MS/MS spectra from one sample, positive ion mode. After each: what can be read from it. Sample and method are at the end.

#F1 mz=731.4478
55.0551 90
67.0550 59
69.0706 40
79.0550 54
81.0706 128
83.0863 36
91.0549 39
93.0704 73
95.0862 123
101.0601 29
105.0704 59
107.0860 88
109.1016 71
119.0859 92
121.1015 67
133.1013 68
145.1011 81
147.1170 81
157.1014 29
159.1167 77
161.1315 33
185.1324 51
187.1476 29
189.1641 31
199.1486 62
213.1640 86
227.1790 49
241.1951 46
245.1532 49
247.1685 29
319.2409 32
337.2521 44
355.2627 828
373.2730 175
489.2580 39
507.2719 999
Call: Tentative formulas, best first: C43H64NaO8+ (100% of fragment height). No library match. Retention time: 435 s.

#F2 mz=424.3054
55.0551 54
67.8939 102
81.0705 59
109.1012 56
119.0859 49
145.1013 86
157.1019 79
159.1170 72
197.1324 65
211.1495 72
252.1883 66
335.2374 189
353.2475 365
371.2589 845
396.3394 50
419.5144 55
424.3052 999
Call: [M+NH4]+ of C24H38O5; best candidate, uncertain: 7-Ketodeoxycholic acid, CC(CCC(=O)O)C1CCC2C3C(=O)CC4CC(O)CCC4(C)C3CC(O)C12C. Class: Steroids and steroid derivatives. Retention time: 438 s.
Annotated peaks: 55.0551: C4H7+; 81.0705: C6H9+; 109.1012: C8H13+; 119.0859: C9H11+; 145.1013: C11H13+; 157.1019: C12H13+; 159.1170: C12H15+; 197.1324: C15H17+; 211.1495: C16H19+; 335.2374: C24H31O+ loss of H11NO4; 353.2475: C24H33O2+ loss of H9NO3; 371.2589: C24H35O3+ loss of 2 H2O + NH3; 424.3052: precursor
Structure candidates for C24H38O5 [M+NH4]+, most likely first: 7-Ketodeoxycholic acid, CC(CCC(=O)O)C1CCC2C3C(=O)CC4CC(O)CCC4(C)C3CC(O)C12C: 0.52; CC(CCC(=O)O)C1CCC2C3C(O)CC4CC(O)CCC4(C)C3C(=O)CC12C: 0.04; none of these: 0.44

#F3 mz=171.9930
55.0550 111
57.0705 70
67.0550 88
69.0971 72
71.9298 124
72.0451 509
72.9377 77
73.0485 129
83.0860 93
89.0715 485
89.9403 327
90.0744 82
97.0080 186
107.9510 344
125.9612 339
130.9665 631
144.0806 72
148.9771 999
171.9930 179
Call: Reads as inorganic or metal-containing ion. Retention time: 477 s.

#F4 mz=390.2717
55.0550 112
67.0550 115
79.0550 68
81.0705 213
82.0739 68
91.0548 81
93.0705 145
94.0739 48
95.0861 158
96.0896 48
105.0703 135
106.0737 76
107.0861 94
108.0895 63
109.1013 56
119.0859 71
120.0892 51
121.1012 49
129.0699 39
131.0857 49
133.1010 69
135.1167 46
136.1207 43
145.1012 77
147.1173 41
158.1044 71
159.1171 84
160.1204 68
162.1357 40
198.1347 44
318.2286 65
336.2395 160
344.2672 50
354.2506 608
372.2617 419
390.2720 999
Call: Composition C24H37O4+; not identified further. What was isolated is the M+1 isotope of that ion. Retention time: 437 s.

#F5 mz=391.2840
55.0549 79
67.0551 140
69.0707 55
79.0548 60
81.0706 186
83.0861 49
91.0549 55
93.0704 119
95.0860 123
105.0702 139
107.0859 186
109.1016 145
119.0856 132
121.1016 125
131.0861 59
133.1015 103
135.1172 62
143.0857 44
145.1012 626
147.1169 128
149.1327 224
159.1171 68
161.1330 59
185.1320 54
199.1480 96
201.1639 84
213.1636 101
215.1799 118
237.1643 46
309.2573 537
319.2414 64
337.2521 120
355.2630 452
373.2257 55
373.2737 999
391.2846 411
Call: Likely formula C24H38O4 ([M+H]+, ion C24H39O4+). Class: Steroids and steroid derivatives. Retention time: 507 s.
Annotated peaks: 55.0549: C4H7+; 67.0551: C5H7+; 69.0707: C5H9+; 79.0548: C6H7+; 81.0706: C6H9+; 83.0861: C6H11+; 91.0549: C7H7+; 93.0704: C7H9+; 95.0860: C7H11+; 105.0702: C8H9+; 107.0859: C8H11+; 109.1016: C8H13+; 119.0856: C9H11+; 121.1016: C9H13+; 131.0861: C10H11+; 133.1015: C10H13+; 135.1172: C10H15+; 143.0857: C11H11+; 145.1012: C11H13+; 147.1169: C11H15+; 149.1327: C11H17+; 159.1171: C12H15+; 161.1330: C12H17+; 199.1480: C15H19+; 201.1639: C15H21+; 213.1636: C16H21+; 215.1799: C16H23+; 355.2630: C24H35O2+ loss of 2 H2O; 373.2737: C24H37O3+ loss of H2O; 391.2846: precursor
Structure candidates for C24H38O4 [M+H]+, most likely first: Apocholic acid, CC(CCC(=O)O)C1CCC2=C3CCC4CC(O)CCC4(C)C3CC(O)C21C: 0.30; CC(CCC(=O)O)C1CCC2C3CCC4CCCCC4(C)C3C(=O)C(O)C12C: 0.08; 3beta-Hydroxy-11-oxo-5beta-cholan-24-oic Acid, CC(CCC(=O)O)C1CCC2C3CCC4CC(O)CCC4(C)C3C(=O)CC12C: 0.06; 3a,7k-chenodeoxy-cholic-acid, CC(CCC(=O)O)C1CCC2C3C(=O)CC4CC(O)CCC4(C)C3CCC12C: 0.04; none of these: 0.52

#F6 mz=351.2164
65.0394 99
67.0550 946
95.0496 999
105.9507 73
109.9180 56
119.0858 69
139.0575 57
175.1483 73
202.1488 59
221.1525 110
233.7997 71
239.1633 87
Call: Likely formula C20H30O5 ([M+H]+, ion C20H31O5+). Retention time: 508 s.
Annotated peaks: 65.0394: C5H5+; 67.0550: C5H7+; 95.0496: C6H7O+; 119.0858: C9H11+; 175.1483: C13H19+
Structure candidates, most likely first: CC=CC=CC(=O)OC1(C)C(=O)OC(C(C)CC(C)=CC)C(C)C1O as [M+H]+: 0.09; Streptenol H, CC=CC=CC(=O)CC(O)CCOC(CCO)CC(=O)C=CC=CC as [M+H]+: 0.05; CC=CC=CC(=O)OC1C(C)C(C(C)CC(C)=CC)OC(=O)C1(C)O as [M+H]+: 0.04; Desacetylcolforsin, C=CC1(C)CC(=O)C2(O)C(C)(O1)C(O)C(O)C1C(C)(C)CCC(O)C12C as [M+H-H2O]+: 0.03; none of these: 0.79

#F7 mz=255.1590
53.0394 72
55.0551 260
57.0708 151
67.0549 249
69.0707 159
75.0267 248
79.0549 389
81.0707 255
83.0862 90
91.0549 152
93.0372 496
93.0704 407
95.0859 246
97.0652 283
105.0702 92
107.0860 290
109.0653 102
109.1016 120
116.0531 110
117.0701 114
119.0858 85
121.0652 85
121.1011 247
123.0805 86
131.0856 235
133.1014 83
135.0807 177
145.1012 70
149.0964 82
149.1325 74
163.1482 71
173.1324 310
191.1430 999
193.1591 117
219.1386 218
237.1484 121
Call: Best ion formula, uncertain: C14H23O4+. Retention time: 491 s.
Annotated peaks: 53.0394: C4H5+; 55.0551: C4H7+; 57.0708: C4H9+; 67.0549: C5H7+; 69.0707: C5H9+; 79.0549: C6H7+; 81.0707: C6H9+; 83.0862: C6H11+; 91.0549: C7H7+; 93.0704: C7H9+; 95.0859: C7H11+; 97.0652: C6H9O+; 105.0702: C8H9+; 107.0860: C8H11+; 109.0653: C7H9O+; 109.1016: C8H13+; 117.0701: C9H9+; 119.0858: C9H11+; 121.0652: C8H9O+; 121.1011: C9H13+; 123.0805: C8H11O+; 131.0856: C10H11+; 133.1014: C10H13+; 135.0807: C9H11O+; 145.1012: C11H13+; 149.0964: C10H13O+; 149.1325: C11H17+; 163.1482: C12H19+ loss of C2H4O4; 173.1324: C13H17+ loss of CH6O4; 191.1430: C13H19O+ loss of CH2O2 + H2O; 193.1591: C13H21O+ loss of CH2O3; 219.1386: C14H19O2+ loss of 2 H2O; 237.1484: C14H21O3+ loss of H2O
Structure candidates for C14H22O4 [M+H]+, most likely first: C=C1C(=O)OC(CCCCCCCC)C1C(=O)O: 0.12; none of these: 0.88

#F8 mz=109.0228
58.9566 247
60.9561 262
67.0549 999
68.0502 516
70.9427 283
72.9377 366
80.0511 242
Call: Formula: undetermined. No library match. Retention time: 507 s.

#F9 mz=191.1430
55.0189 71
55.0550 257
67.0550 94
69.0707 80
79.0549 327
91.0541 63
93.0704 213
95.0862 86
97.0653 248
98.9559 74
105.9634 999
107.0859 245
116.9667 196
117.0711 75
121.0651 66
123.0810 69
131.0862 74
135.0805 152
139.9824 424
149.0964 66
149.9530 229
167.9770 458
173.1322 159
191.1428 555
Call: Best ion formula, uncertain: C13H19O+. Much of the strong signal is not assigned to this ion. Retention time: 492 s.

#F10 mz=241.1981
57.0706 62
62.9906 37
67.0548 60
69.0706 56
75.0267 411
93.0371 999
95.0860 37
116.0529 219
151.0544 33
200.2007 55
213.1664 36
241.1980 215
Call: Formula: undetermined. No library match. Retention time: 487 s.

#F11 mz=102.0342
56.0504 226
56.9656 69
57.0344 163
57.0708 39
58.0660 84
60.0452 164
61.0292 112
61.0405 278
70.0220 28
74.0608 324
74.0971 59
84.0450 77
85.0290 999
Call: Formula: undetermined. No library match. Retention time: 436 s.

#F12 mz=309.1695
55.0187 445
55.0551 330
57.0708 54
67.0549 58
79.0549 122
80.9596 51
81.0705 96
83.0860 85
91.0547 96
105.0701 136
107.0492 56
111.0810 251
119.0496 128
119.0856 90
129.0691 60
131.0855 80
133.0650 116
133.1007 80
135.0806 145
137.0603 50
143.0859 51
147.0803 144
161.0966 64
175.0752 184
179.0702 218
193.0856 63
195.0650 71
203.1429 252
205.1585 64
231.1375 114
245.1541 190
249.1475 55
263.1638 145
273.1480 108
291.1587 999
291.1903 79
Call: Composition C17H25O5+; not identified further. Retention time: 531 s.
Annotated peaks: 55.0187: C3H3O+; 55.0551: C4H7+; 57.0708: C4H9+; 67.0549: C5H7+; 79.0549: C6H7+; 81.0705: C6H9+; 83.0860: C6H11+; 91.0547: C7H7+; 105.0701: C8H9+; 107.0492: C7H7O+; 111.0810: C7H11O+; 119.0496: C8H7O+; 119.0856: C9H11+; 131.0855: C10H11+; 133.0650: C9H9O+; 133.1007: C10H13+; 135.0806: C9H11O+; 137.0603: C8H9O2+; 143.0859: C11H11+; 147.0803: C10H11O+; 161.0966: C11H13O+; 175.0752: C11H11O2+; 179.0702: C10H11O3+; 195.0650: C10H11O4+; 203.1429: C14H19O+; 205.1585: C14H21O+; 245.1541: C16H21O2+ loss of CH2O2 + H2O

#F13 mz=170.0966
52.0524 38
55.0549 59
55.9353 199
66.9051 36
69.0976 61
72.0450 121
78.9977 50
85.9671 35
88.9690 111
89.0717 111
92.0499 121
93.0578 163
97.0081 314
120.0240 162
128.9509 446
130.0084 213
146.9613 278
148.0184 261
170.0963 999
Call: Best ion formula, uncertain: C12H12N+. Much of the strong signal is not assigned to this ion. Retention time: 457 s.

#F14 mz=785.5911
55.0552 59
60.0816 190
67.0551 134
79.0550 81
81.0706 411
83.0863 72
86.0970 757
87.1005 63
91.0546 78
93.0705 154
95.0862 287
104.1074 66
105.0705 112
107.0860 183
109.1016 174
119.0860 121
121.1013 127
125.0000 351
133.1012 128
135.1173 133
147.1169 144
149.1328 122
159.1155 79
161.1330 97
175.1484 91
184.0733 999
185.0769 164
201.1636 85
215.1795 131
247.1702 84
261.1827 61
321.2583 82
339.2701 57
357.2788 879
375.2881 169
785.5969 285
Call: Formula: undetermined. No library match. Retention time: 559 s.

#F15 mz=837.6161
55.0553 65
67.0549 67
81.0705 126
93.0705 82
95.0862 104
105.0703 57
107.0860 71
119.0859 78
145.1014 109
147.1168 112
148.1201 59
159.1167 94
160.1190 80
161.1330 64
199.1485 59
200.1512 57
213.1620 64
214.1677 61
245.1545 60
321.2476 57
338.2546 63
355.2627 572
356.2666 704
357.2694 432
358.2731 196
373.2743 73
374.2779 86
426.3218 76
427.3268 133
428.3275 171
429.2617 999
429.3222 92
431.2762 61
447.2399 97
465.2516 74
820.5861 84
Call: Formula: undetermined. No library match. Retention time: 436 s.

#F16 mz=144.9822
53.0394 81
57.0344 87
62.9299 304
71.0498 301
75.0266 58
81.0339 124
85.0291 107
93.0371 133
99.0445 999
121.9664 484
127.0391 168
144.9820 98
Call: Reads as inorganic or metal-containing ion. A better scan would help confirm this. Retention time: 573 s.

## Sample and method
Organism or sample type: Mus musculus domesticus
MS platform: Q Exactive
Material: serum
Dataset: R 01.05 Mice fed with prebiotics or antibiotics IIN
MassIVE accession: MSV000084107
